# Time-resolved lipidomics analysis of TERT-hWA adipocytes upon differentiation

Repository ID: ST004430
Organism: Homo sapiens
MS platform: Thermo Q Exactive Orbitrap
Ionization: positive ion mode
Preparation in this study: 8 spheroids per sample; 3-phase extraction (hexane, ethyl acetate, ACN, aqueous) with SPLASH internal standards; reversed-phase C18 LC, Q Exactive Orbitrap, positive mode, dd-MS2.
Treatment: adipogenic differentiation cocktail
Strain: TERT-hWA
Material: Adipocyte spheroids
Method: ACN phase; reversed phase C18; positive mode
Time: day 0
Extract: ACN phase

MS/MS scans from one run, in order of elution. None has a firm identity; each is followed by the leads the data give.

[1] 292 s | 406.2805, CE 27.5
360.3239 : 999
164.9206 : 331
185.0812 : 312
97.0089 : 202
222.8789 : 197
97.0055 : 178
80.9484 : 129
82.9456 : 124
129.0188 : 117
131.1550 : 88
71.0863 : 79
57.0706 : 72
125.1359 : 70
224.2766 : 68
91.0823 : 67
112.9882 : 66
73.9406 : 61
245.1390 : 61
Ion formula probably C20H40NO7+. This spectrum alone may not be enough to confirm it. Some main peaks are unassigned, so the spectrum may be mixed. The spectrum may be mixed.

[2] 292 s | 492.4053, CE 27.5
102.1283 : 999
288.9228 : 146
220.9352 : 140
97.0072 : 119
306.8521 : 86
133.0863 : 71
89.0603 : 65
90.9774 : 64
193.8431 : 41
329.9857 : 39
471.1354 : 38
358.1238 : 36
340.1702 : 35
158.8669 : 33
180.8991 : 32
Ion formula probably C30H54NO4+.

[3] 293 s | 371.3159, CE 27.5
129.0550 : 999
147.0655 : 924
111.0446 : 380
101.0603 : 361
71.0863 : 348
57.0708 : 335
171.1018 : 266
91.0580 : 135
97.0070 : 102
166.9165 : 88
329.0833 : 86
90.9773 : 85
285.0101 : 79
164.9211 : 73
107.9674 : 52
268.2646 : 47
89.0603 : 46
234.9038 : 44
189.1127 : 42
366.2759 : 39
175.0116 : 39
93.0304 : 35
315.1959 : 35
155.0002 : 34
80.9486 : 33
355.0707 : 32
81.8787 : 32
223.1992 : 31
[M+H]+ of C22H42O4, probably Di(2-ethylhexyl) adipate, CCCCC(CC)COC(=O)CCCCC(=O)OCC(CC)CCCC. Class: Fatty Acyls.
Possible structures for C22H42O4 [M+H]+ (probability): Di(2-ethylhexyl) adipate, CCCCC(CC)COC(=O)CCCCC(=O)OCC(CC)CCCC: 0.86 | other: 0.14

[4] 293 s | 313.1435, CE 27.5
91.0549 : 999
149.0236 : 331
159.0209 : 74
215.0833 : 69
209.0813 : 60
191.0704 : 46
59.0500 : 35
Likely Benzyl butyl phthalate, CCCCOC(=O)c1ccccc1C(=O)OCc1ccccc1 or a close isomer (C19H20O4, [M+H]+). Class: Benzene and substituted derivatives.
Possible structures for C19H20O4 [M+H]+ (probability): Benzyl butyl phthalate, CCCCOC(=O)c1ccccc1C(=O)OCc1ccccc1: 0.83 | other: 0.17

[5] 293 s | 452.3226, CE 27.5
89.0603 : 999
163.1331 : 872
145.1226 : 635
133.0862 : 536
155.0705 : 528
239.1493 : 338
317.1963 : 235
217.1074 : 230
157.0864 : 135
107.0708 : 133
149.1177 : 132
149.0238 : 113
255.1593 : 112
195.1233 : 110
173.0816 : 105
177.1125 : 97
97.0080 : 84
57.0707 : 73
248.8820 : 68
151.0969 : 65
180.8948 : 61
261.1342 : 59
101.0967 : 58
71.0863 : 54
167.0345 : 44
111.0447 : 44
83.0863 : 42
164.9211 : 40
[M+NH4]+ of C22H42O8, probably Bis[2-(2-butoxyethoxy)ethyl] hexandioate, CCCCOCCOCCOC(=O)CCCCC(=O)OCCOCCOCCCC.
Possible structures for C22H42O8 [M+NH4]+ (probability): Bis[2-(2-butoxyethoxy)ethyl] hexandioate, CCCCOCCOCCOC(=O)CCCCC(=O)OCCOCCOCCCC: 0.71 | other: 0.29

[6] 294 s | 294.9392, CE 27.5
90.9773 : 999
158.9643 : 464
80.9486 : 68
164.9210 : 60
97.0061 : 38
Reads as inorganic or metal-containing ion.

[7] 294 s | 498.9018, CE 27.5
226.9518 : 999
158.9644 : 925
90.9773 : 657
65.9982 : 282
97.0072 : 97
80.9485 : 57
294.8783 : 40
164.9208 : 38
Likely salt cluster ion: C7H3O10F6Na6+.

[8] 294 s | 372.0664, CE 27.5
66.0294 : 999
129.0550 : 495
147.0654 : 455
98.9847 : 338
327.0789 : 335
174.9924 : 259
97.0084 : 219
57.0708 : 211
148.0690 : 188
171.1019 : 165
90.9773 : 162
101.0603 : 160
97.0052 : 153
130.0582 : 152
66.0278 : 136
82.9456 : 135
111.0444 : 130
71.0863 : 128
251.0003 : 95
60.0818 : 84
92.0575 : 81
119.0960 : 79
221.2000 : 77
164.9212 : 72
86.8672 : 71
Low-mass fragments fit 171.1019 C9H15O3+, 147.0654 C6H11O4+, 129.0550 C6H9O3+. No formula scored well. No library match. The spectrum may be mixed.

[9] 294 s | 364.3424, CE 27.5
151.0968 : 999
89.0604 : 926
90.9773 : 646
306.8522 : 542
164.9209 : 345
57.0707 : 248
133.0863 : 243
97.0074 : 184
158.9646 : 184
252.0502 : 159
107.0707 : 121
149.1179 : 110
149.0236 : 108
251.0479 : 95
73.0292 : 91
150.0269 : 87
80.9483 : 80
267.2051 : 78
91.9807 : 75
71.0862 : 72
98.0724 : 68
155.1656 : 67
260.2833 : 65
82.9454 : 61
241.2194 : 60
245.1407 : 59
[M+NH4]+ of C20H42O4; a weak lead is 2-[2-(2-tetradecoxyethoxy)ethoxy]ethanol, CCCCCCCCCCCCCCOCCOCCOCCO or something close to it.
Possible structures for C20H42O4 [M+NH4]+ (probability): 2-[2-(2-tetradecoxyethoxy)ethoxy]ethanol, CCCCCCCCCCCCCCOCCOCCOCCO: 0.60 | other: 0.40

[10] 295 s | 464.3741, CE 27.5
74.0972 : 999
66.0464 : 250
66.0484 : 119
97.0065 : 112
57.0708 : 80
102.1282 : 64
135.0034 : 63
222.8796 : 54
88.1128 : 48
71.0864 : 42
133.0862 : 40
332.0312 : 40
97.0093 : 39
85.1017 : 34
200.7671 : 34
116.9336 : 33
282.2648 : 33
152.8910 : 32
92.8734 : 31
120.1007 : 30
Ion formula probably C28H50NO4+.

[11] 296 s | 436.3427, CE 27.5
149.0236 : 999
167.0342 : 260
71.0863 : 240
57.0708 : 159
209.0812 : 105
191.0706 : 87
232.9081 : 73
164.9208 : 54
Ion C26H46NO4+, likely [M+NH4]+ of C26H42O4; structure open. Class: Benzene and substituted derivatives.
Possible structures for C26H42O4 [M+NH4]+ (probability): Dinonyl phthalate, CCCCCCCCCOC(=O)c1ccccc1C(=O)OCCCCCCCCC: 0.11 | Octyl decyl phthalate, CCCCCCCCCCOC(=O)c1ccccc1C(=O)OCCCCCCCC: 0.05 | 1-O-heptyl 2-O-undecyl benzene-1,2-dicarboxylate, CCCCCCCCCCCOC(=O)c1ccccc1C(=O)OCCCCCCC: 0.04 | bis(2-ethylheptyl) benzene-1,2-dicarboxylate, CCCCCC(CC)COC(=O)c1ccccc1C(=O)OCC(CC)CCCCC: 0.03 | other: 0.77

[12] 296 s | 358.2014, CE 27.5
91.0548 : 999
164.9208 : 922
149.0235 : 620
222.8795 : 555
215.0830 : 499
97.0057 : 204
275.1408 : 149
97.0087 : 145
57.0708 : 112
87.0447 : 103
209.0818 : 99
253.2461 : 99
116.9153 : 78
Ion formula probably C21H28NO4+. This spectrum alone may not be enough to confirm it. Some main peaks are unassigned, so the spectrum may be mixed.

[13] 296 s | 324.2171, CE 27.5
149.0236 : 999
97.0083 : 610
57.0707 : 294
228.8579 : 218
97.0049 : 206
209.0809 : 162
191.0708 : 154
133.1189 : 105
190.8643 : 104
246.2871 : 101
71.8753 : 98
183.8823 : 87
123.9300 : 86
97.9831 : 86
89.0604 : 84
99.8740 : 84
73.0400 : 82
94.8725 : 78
The ion is C18H30NO4+. A better scan would help confirm this. Some main peaks are unassigned, so the spectrum may be mixed.

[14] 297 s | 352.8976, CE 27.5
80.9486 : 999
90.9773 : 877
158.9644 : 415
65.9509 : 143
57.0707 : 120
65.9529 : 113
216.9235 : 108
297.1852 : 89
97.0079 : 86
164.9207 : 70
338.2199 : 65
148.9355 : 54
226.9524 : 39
Reads as inorganic or metal-containing ion.

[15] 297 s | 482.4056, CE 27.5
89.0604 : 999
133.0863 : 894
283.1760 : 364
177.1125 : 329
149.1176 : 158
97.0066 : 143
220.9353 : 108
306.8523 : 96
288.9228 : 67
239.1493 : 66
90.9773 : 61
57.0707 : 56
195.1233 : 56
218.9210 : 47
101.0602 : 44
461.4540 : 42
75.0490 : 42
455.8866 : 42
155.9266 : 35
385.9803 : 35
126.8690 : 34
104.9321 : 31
Ion C25H56NO7+, likely [M+NH4]+ of C25H52O7; structure open. Class: Organooxygen compounds.
Possible structures for C25H52O7 [M+NH4]+ (probability): CCCCCCCCCCCCCOCCOCCOCCOCCOCCOCCO: 0.27 | CCCCCCCCCCCC(C)OCCOCCOCCOCCOCCOCCO (in silico): 0.08 | other: 0.65
